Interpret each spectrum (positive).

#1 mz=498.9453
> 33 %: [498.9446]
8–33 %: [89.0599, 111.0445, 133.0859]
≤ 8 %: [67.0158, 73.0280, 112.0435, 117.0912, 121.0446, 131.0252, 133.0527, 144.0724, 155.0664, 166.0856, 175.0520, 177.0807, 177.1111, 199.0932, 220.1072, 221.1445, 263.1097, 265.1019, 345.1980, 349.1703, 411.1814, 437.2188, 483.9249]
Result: Unassigned. Retention time: 725 s.

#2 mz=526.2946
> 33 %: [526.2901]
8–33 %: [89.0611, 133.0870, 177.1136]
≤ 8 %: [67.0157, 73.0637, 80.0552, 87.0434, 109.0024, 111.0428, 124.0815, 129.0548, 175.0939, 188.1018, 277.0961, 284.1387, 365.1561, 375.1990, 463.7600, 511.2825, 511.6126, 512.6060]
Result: Unknown. Retention time: 735 s.

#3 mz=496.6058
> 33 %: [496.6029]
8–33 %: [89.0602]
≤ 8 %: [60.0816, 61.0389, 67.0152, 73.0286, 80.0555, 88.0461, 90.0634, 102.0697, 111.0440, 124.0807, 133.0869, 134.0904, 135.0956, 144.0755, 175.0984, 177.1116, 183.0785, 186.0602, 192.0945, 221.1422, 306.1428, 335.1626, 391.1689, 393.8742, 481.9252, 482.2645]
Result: No annotation. Retention time: 725 s.

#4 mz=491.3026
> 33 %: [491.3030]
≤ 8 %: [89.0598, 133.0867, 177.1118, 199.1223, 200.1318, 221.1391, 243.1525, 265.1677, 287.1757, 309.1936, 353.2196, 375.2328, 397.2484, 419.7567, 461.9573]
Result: No confident match or formula. Retention time: 734 s.

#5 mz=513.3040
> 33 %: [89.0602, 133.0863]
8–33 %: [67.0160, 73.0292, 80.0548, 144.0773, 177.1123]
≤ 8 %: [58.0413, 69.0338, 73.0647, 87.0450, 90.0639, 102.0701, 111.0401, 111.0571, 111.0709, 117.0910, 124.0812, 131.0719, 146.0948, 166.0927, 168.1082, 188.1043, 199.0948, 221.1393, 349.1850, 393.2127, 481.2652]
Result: No annotation. Retention time: 732 s.

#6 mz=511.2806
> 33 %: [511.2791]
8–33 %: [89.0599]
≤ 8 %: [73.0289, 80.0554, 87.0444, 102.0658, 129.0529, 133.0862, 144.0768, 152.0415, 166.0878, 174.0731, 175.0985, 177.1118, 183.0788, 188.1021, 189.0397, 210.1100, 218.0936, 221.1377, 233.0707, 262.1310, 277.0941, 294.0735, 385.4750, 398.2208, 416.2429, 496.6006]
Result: Not annotated. Retention time: 729 s.

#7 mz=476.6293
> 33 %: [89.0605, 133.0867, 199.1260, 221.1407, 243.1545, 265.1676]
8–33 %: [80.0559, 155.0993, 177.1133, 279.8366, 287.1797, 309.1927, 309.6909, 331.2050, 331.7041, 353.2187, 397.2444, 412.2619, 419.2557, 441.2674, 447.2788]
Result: Not annotated. Retention time: 727 s.

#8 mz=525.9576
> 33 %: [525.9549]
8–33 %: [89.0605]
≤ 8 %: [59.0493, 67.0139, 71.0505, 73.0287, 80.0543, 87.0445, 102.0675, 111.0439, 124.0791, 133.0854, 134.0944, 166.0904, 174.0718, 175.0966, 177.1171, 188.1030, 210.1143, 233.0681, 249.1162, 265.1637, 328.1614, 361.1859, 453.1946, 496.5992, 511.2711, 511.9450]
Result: No confident match or formula. Retention time: 734 s.

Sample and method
Sample origin: Mus musculus
Mass spectrometer: 6545 Q-TOF LC/MS
Material: bronchoalveolar lavage fluid
Treatment: untreated control
Health: healthy
Latitude and longitude as deposited: 40.00 N, 83.02 W
Extract: chloroform-methanol-water (1:3:1)
Dataset: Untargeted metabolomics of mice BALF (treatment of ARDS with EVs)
